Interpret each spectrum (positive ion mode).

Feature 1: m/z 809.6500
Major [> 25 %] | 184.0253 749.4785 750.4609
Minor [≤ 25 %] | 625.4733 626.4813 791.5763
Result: Ion formula probably C47H90N2O6P+. A better scan would help confirm this. Much of the strong signal is not assigned to this ion. Observed at 1271 s.

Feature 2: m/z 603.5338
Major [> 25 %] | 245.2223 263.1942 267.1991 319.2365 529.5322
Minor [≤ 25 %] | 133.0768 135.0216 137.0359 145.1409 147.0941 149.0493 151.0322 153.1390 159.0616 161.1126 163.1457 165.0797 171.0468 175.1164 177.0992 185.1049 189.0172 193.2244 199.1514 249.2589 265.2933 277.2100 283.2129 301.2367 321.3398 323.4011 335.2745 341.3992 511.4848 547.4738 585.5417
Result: Ion formula probably C39H71O4+. Much of the strong signal is not assigned to this ion. Observed at 1274 s.

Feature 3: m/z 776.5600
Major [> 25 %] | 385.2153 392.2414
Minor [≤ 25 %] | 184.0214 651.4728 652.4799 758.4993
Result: Composition C45H79NO7P+; not identified further. A better scan would help confirm this. Observed at 1282 s.

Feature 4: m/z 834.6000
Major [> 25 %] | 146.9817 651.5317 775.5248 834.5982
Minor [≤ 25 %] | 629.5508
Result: Ion formula probably C46H86NNaO8P+. Class: Glycerophospholipids. Confidence 0.59. Observed at 1284 s.
Peaks: 146.9817 C2H5NaO4P+; 629.5508 C41H73O4+; 775.5248 C43H77NaO8P+; 834.5982 precursor

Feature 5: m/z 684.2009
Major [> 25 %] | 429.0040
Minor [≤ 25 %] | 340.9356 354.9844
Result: Likely siloxane background ion. A better scan would help confirm this. Confidence 0.93. Observed at 1288 s.

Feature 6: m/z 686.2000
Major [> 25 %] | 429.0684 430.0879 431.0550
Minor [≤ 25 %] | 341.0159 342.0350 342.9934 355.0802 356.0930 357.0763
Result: Likely siloxane background ion. A better scan would help confirm this. Confidence 0.93. Observed at 1288 s.

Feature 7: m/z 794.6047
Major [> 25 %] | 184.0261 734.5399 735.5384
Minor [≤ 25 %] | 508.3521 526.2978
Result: Ion formula probably C46H85NO7P+. A better scan would help confirm this. Much of the strong signal is not assigned to this ion. Observed at 1290 s.

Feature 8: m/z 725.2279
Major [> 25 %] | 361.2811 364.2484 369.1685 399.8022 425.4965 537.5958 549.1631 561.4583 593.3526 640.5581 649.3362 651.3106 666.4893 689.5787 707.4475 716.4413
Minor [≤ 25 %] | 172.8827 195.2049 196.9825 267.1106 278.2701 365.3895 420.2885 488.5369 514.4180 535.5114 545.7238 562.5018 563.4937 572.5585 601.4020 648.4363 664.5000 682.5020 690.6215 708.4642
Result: Ion formula probably C33H41O18+. Much of the strong signal is not assigned to this ion. Observed at 1292 s.

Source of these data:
Instrument: LTQ Velos ETD
Study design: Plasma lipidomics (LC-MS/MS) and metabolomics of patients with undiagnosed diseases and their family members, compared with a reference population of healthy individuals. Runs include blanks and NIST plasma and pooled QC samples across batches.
Method: LC-MS/MS lipidomics, positive mode
Run type: pooled QC
Title: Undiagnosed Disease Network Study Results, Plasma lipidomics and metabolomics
